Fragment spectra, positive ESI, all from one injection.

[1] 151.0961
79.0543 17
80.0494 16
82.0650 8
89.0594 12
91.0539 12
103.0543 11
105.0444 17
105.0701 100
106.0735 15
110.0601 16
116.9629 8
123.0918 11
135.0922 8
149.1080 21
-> Best ion formula, uncertain: C6H15O4+. Much of the strong signal is not assigned to this ion. Elutes at 659 s.

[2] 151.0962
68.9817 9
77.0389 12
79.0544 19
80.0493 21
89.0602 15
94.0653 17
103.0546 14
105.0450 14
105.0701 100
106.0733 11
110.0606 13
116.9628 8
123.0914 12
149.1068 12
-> Best ion formula, uncertain: C6H15O4+. Much of the strong signal is not assigned to this ion. Elutes at 660 s.

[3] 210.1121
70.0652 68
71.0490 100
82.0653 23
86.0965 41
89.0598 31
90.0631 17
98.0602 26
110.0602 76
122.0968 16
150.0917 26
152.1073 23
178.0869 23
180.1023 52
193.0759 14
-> Ion C11H16NO3+, likely [M+H]+ of C11H15NO3; structure open. Elutes at 663 s.
Assigned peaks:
  70.0652 C4H8N+
  71.0490 C4H7O+
  82.0653 C5H8N+
  86.0965 C5H12N+
  98.0602 C5H8NO+
  110.0602 C6H8NO+
  122.0968 C8H12N+ (loss of C3H4O3)
  150.0917 C9H12NO+ (loss of C2H4O2)
  152.1073 C9H14NO+ (loss of C2H2O2)
  178.0869 C10H12NO2+ (loss of CH4O)
  180.1023 C10H14NO2+ (loss of CH2O)

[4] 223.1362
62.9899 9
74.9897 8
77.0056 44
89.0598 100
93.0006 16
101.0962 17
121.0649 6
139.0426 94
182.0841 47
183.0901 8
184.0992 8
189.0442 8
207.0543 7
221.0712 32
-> Best ion formula, uncertain: C10H23O3S+. Elutes at 665 s.
Assigned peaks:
  62.9899 CH3OS+
  74.9897 C2H3OS+
  77.0056 C2H5OS+
  89.0598 C4H9O2+
  93.0006 C2H5O2S+
  101.0962 C6H13O+
  139.0426 C4H11O3S+ (loss of C6H12)

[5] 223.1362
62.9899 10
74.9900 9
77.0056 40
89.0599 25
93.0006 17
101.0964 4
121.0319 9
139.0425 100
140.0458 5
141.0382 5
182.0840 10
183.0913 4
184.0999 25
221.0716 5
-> Best ion formula, uncertain: C10H23O3S+. Elutes at 668 s.
Assigned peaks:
  62.9899 CH3OS+
  74.9900 C2H3OS+
  77.0056 C2H5OS+
  89.0599 C4H9O2+
  93.0006 C2H5O2S+
  101.0964 C6H13O+
  121.0319 C4H9O2S+
  139.0425 C4H11O3S+ (loss of C6H12)

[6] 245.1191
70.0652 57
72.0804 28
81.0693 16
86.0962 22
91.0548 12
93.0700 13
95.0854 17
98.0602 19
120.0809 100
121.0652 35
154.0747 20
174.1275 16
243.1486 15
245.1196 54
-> Fragments with one fitting formula: 95.0854 C7H11+, 93.0700 C7H9+, 91.0548 C7H7+, 81.0693 C6H9+. Elutes at 668 s.

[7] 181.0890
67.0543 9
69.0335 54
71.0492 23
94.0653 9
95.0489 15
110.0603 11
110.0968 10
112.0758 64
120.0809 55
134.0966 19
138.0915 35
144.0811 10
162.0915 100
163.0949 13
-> No annotation. Elutes at 668 s.

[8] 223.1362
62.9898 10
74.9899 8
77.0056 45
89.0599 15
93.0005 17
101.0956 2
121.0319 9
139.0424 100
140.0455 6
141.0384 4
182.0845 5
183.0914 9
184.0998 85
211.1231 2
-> Best ion formula, uncertain: C10H23O3S+. Elutes at 671 s.
Assigned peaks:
  62.9898 CH3OS+
  74.9899 C2H3OS+
  77.0056 C2H5OS+
  89.0599 C4H9O2+
  93.0005 C2H5O2S+
  121.0319 C4H9O2S+
  139.0424 C4H11O3S+ (loss of C6H12)

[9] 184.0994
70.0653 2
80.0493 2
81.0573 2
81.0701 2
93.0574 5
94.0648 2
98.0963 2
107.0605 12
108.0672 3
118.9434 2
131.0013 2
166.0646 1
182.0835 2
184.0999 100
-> Unassigned. Elutes at 671 s.

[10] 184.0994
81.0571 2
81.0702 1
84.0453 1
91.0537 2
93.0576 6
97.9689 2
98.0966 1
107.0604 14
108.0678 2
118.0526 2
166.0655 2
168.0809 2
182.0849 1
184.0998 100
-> Fragments with one fitting formula: 84.0453 C4H6NO+. Elutes at 673 s.

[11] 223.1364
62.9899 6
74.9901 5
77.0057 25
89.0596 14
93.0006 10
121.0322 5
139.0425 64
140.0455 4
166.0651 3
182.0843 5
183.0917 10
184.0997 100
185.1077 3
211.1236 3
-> Best ion formula, uncertain: C10H23O3S+. Elutes at 673 s.
Assigned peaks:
  62.9899 CH3OS+
  74.9901 C2H3OS+
  77.0057 C2H5OS+
  89.0596 C4H9O2+
  93.0006 C2H5O2S+
  121.0322 C4H9O2S+
  139.0425 C4H11O3S+ (loss of C6H12)

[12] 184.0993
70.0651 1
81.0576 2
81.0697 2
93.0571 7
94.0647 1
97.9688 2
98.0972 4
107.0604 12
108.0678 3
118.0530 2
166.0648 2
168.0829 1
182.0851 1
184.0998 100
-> Fragments with one fitting formula: 98.0972 C6H12N+. Elutes at 674 s.

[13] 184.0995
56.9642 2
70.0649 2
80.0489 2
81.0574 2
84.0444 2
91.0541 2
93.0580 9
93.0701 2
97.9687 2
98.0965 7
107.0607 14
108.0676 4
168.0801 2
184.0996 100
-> No confident match or formula. Elutes at 676 s.

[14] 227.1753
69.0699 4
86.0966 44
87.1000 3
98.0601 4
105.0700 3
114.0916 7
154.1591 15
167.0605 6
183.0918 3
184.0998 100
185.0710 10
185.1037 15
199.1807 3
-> Composition C12H23N2O2+; not identified further. A better scan would help confirm this. Much of the strong signal is not assigned to this ion. Elutes at 680 s.

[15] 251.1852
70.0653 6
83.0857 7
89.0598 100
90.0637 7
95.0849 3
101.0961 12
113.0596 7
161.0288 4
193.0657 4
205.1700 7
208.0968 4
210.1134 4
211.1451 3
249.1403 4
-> Ion C12H27O5+, likely [M+H]+ of C12H26O5; structure open. Likely class: Organooxygen compounds. Elutes at 681 s.
Assigned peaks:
  83.0857 C6H11+
  89.0598 C4H9O2+
  101.0961 C6H13O+
  113.0596 C6H9O2+

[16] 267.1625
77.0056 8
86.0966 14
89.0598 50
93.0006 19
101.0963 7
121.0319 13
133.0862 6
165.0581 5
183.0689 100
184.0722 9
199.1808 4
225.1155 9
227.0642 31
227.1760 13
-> Fragments with one fitting formula: 89.0598 C4H9O2+, 86.0966 C5H12N+. Elutes at 693 s.

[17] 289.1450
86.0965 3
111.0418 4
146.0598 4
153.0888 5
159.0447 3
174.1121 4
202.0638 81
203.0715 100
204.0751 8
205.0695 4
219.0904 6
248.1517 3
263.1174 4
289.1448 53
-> Ion C12H26NaO4S+, likely [M+Na]+ of C12H26O4S; structure open. Another ion of the same compound would help confirm this. Elutes at 695 s.
Assigned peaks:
  111.0418 C4H8NaO2+
  153.0888 C7H14NaO2+
  203.0715 C7H16NaO3S+ (loss of C5H10O)
  289.1448 C12H26NaO4S+ (precursor)

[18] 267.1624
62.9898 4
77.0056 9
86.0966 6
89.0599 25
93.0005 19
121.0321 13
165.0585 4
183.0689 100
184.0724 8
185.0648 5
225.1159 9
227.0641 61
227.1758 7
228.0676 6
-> Ion C12H27O4S+, likely [M+H]+ of C12H26O4S; structure open. Elutes at 696 s.
Assigned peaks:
  62.9898 CH3OS+
  77.0056 C2H5OS+
  89.0599 C4H9O2+
  93.0005 C2H5O2S+
  121.0321 C4H9O2S+
  165.0585 C6H13O3S+
  183.0689 C6H15O4S+ (loss of C6H12)
  225.1159 C9H21O4S+ (loss of C3H6)

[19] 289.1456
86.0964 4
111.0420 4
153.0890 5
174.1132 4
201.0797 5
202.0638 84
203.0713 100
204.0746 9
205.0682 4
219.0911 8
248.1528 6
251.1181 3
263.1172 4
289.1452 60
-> Ion C12H26NaO4S+, likely [M+Na]+ of C12H26O4S; structure open. Another ion of the same compound would help confirm this. Elutes at 697 s.
Assigned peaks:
  153.0890 C7H14NaO2+
  203.0713 C7H16NaO3S+ (loss of C5H10O)

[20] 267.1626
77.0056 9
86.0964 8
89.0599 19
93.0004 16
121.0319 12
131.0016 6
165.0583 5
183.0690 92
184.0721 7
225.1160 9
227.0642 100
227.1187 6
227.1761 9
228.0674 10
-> Ion C12H27O4S+, likely [M+H]+ of C12H26O4S; structure open. Elutes at 697 s.
Assigned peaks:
  77.0056 C2H5OS+
  89.0599 C4H9O2+
  93.0004 C2H5O2S+
  121.0319 C4H9O2S+
  165.0583 C6H13O3S+
  183.0690 C6H15O4S+ (loss of C6H12)
  225.1160 C9H21O4S+ (loss of C3H6)

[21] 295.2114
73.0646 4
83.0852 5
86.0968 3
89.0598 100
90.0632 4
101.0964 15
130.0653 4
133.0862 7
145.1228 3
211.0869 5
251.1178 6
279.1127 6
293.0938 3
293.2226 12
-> [M+H]+ of C14H30O6; a weak lead is 2-[2-[2-[2-(2-butoxyethoxy)ethoxy]ethoxy]ethoxy]ethanol, CCCCOCCOCCOCCOCCOCCO or something close to it. Likely class: Organooxygen compounds. Elutes at 708 s.
Assigned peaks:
  83.0852 C6H11+
  89.0598 C4H9O2+
  101.0964 C6H13O+
  133.0862 C6H13O3+
Ranked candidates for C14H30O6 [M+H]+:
  2-[2-[2-[2-(2-butoxyethoxy)ethoxy]ethoxy]ethoxy]ethanol, CCCCOCCOCCOCCOCCOCCO: 41%
  something else: 59%

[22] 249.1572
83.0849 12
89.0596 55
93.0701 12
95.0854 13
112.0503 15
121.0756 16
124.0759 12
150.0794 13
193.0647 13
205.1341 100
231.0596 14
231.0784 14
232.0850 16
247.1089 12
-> Best ion formula, uncertain: C12H22N2NaO2+. Another ion of the same compound would help confirm this. Elutes at 708 s.

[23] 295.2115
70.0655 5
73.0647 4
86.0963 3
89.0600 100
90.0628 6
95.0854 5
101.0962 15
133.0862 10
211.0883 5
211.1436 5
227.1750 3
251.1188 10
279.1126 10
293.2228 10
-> [M+H]+ of C14H30O6; a weak lead is 2-[2-[2-[2-(2-butoxyethoxy)ethoxy]ethoxy]ethoxy]ethanol, CCCCOCCOCCOCCOCCOCCO or something close to it. Likely class: Organooxygen compounds. Elutes at 711 s.
Assigned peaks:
  89.0600 C4H9O2+
  95.0854 C7H11+
  101.0962 C6H13O+
  133.0862 C6H13O3+
Ranked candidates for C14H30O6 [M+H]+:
  2-[2-[2-[2-(2-butoxyethoxy)ethoxy]ethoxy]ethoxy]ethanol, CCCCOCCOCCOCCOCCOCCO: 41%
  something else: 59%

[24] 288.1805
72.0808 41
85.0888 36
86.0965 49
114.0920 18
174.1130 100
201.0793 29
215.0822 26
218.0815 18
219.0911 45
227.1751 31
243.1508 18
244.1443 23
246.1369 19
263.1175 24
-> Fragments with one fitting formula: 114.0920 C6H12NO+, 86.0965 C5H12N+, 72.0808 C4H10N+. Elutes at 711 s.

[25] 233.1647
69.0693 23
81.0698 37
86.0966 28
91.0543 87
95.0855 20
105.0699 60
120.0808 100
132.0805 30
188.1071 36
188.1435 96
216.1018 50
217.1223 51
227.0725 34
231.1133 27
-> Best ion formula, uncertain: C14H21N2O+. This spectrum alone may not be enough to confirm it. Elutes at 716 s.
Assigned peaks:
  69.0693 C5H9+
  81.0698 C6H9+
  86.0966 C5H12N+
  91.0543 C7H7+
  95.0855 C7H11+
  105.0699 C8H9+
  120.0808 C8H10N+
  132.0805 C9H10N+
  188.1071 C12H14NO+ (loss of C2H7N)
  188.1435 C13H18N+ (loss of CH3NO)

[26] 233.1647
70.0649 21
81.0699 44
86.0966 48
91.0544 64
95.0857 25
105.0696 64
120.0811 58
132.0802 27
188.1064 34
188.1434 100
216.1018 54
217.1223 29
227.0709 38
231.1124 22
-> Best ion formula, uncertain: C14H21N2O+. This spectrum alone may not be enough to confirm it. Elutes at 717 s.
Assigned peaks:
  70.0649 C4H8N+
  81.0699 C6H9+
  86.0966 C5H12N+
  91.0544 C7H7+
  95.0857 C7H11+
  105.0696 C8H9+
  120.0811 C8H10N+
  132.0802 C9H10N+
  188.1064 C12H14NO+ (loss of C2H7N)
  188.1434 C13H18N+ (loss of CH3NO)

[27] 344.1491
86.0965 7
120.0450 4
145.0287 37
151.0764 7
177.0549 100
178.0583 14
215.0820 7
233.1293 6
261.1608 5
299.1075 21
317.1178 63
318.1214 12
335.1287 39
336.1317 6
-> Composition C19H22NO5+; not identified further. Much of the strong signal is not assigned to this ion. Elutes at 720 s.

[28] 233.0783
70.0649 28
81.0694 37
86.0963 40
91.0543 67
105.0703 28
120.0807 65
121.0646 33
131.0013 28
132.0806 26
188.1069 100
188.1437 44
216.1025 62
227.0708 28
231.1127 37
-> Fragments with one fitting formula: 105.0703 C8H9+, 91.0543 C7H7+, 86.0963 C5H12N+, 81.0694 C6H9+, 70.0649 C4H8N+. Elutes at 722 s.

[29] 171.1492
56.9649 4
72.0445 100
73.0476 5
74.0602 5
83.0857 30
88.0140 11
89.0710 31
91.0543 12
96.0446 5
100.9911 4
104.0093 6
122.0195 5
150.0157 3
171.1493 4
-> Ion C9H19N2O+, likely [M+H]+ of C9H18N2O; structure open. Elutes at 723 s.
Assigned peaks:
  72.0445 C3H6NO+ (loss of C6H13N)
  74.0602 C3H8NO+ (loss of C6H11N)
  83.0857 C6H11+ (loss of C3H8N2O)
  89.0710 C3H9N2O+ (loss of C6H10)
  91.0543 C7H7+ (loss of C2H12N2O)
  171.1493 C9H19N2O+ (precursor)
Ranked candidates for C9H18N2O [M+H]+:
  3-Cyclohexyl-1,1-dimethylurea, CN(C)C(=O)NC1CCCCC1: 47%
  something else: 53%

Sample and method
Mass spectrometer: maXis
Preparation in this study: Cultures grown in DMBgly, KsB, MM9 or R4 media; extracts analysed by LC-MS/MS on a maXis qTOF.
Run details: run type: medium control; medium: R4
Project: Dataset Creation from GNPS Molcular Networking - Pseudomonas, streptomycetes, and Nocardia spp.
Tags: paired omics, Pseudomonas, Nocardia, Streptomycetes
